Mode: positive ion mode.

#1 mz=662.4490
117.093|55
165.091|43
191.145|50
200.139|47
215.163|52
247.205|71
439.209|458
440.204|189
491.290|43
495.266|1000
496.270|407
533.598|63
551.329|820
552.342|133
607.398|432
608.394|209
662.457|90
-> Tentative composition C34H64NO11+. The call may need more than this one scan. Confidence 0.51. Observed at 11.2 min.
Peak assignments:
- 608.394: C34H56O9+•
- 247.205: C17H27O+
- 215.163: C12H23O3+
- 165.091: C10H13O2+

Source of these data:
Sample origin: Homo sapiens
Instrument: maXis
Material: breast milk
Extract: methanol-water (4:1)
Method: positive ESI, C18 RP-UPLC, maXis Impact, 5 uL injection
Clinical group: healthy
Repository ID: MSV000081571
